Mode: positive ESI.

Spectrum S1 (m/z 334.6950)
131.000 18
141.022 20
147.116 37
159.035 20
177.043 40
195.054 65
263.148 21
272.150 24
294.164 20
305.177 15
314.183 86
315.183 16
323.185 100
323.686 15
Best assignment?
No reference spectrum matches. No formula scored well. Eluted at 439 s.

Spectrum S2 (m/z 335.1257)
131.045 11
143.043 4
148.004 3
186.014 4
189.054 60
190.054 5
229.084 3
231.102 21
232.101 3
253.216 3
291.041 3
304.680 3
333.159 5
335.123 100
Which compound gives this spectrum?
Best ion formula, uncertain: C19H20NaO4+. Another ion of the same compound would help confirm this. Estimated probability 0.81. Eluted at 422 s.
Peak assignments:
  131.045 = C7H8NaO+
  189.054 = C11H9O3+
  231.102 = C14H15O3+
  335.123 = precursor

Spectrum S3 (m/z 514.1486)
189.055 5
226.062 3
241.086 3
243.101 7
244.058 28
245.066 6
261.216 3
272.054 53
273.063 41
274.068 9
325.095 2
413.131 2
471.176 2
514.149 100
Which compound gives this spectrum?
Best ion formula, uncertain: C29H24NO8+. Estimated probability 0.61. Eluted at 423 s.
Peak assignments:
  189.055 = C11H9O3+
  241.086 = C15H13O3+
  243.101 = C15H15O3+
  245.066 = C10H13O7+
  272.054 = C14H10NO5+
  514.149 = precursor
Structure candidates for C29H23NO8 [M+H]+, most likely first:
  COc1ccc2ccc(=O)oc2c1C=CC1(C)COc2c(ccc3c(=O)c4c(O)cc(O)cc4n(C)c23)O1 (in silico) (12%)
  something else (88%)

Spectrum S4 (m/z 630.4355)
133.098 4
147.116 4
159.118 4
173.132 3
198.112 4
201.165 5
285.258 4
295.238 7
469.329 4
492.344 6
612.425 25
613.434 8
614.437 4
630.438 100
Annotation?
Best ion formula, uncertain: C37H60NO7+. Another ion of the same compound would help confirm this. Estimated probability 0.54. Eluted at 438 s.
Peak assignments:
  147.116 = C11H15+
  173.132 = C13H17+
  198.112 = C10H16NO3+
  201.165 = C15H21+
  285.258 = C21H33+
  469.329 = C30H45O4+
  612.425 = C37H58NO6+
  630.438 = precursor

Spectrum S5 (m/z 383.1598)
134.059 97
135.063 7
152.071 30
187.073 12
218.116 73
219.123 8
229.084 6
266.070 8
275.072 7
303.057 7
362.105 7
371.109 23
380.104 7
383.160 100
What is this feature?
Ion C21H23N2O5+, likely [M+H]+ of C21H22N2O5; structure open. Estimated probability 0.89. Eluted at 431 s.
Peak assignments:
  134.059 = C8H8NO+
  152.071 = C8H10NO2+
  218.116 = C13H16NO2+
  229.084 = C14H13O3+
  275.072 = C18H11O3+
  383.160 = precursor

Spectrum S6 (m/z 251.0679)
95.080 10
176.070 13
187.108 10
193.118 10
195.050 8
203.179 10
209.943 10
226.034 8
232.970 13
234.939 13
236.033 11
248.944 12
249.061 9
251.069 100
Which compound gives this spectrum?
The ion is C14H12NaO3+. Another ion of the same compound would help confirm this. Eluted at 430 s.

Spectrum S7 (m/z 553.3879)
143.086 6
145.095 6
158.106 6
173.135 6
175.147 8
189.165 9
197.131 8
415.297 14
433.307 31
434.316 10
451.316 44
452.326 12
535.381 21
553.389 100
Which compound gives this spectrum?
Best ion formula, uncertain: C35H53O5+. Estimated probability 0.82. Eluted at 438 s.
Peak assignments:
  143.086 = C11H11+
  175.147 = C13H19+
  189.165 = C14H21+
  197.131 = C15H17+
  433.307 = C30H41O2+
  535.381 = C35H51O4+
  553.389 = precursor

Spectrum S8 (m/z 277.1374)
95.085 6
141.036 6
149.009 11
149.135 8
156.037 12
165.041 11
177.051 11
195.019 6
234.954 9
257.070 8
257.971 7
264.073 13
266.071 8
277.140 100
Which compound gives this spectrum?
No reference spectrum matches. No formula scored well. Low-mass fragments fit 95.085 C7H11+. Eluted at 422 s.

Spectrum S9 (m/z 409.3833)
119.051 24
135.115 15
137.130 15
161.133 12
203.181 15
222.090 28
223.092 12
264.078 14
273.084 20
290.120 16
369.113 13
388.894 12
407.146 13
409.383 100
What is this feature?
The ion is C30H49+. A better scan would help confirm this. Much of the strong signal is not assigned to this ion. Eluted at 419 s.

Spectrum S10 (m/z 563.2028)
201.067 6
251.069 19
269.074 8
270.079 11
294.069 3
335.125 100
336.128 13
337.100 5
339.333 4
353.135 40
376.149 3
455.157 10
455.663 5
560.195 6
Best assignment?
Ion C33H32NaO7+, likely [M+Na]+ of C33H32O7; structure open. Estimated probability 0.81. Eluted at 424 s.
Peak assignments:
  455.157 = C30H24NaO3+

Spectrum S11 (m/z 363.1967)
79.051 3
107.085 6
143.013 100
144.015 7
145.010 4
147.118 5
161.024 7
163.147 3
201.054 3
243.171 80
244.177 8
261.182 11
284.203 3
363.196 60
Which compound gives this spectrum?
Best ion formula, uncertain: C19H32NaO3S+. Estimated probability 0.53. Eluted at 427 s.
Peak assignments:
  107.085 = C8H11+
  243.171 = C15H24NaO+
  363.196 = precursor

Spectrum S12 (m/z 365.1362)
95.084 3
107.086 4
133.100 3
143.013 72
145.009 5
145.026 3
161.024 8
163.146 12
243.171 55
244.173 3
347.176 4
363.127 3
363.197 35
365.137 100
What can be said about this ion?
The ion is C20H22NaO5+. Another ion of the same compound would help confirm this. Eluted at 426 s.

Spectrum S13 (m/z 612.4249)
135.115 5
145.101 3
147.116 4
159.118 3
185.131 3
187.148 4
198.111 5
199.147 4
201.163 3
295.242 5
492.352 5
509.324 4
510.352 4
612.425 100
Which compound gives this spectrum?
Best ion formula, uncertain: C37H58NO6+. A better scan would help confirm this. Estimated probability 0.79. Eluted at 437 s.
Peak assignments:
  145.101 = C11H13+
  147.116 = C11H15+
  159.118 = C12H15+
  185.131 = C14H17+
  187.148 = C14H19+
  198.111 = C10H16NO3+
  199.147 = C15H19+
  201.163 = C15H21+
  295.242 = C22H31+
  509.324 = C32H45O5+
  612.425 = precursor

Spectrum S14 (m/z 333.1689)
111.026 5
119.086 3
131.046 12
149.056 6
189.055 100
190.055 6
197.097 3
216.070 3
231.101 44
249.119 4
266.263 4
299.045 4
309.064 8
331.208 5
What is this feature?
Best ion formula, uncertain: C19H25O5+. Another ion of the same compound would help confirm this. Estimated probability 0.75. Eluted at 421 s.
Peak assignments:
  189.055 = C11H9O3+
  231.101 = C14H15O3+

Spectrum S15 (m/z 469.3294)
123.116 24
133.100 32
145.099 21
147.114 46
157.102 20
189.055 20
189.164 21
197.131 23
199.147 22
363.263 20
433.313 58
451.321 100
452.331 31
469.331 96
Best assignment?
Best ion formula, uncertain: C30H45O4+. Estimated probability 0.82. Eluted at 435 s.
Peak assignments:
  123.116 = C9H15+
  133.100 = C10H13+
  157.102 = C12H13+
  189.055 = C11H9O3+
  189.164 = C14H21+
  197.131 = C15H17+
  199.147 = C15H19+
  433.313 = C30H41O2+
  451.321 = C30H43O3+
  469.331 = precursor

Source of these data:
Organism or sample type: Citrus sinensis
Mass spectrometer: maXis 4G
Preparation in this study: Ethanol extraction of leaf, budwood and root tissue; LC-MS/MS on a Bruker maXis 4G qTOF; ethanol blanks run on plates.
Sample metadata: disease rating: 4; extract: ethanol; strain: Ruby Red scion; genotype: rootstock 897 (Cleo x Flying Dragon Trifoliate); health: Sick; setting: orchard grove; material: Roots
Dataset: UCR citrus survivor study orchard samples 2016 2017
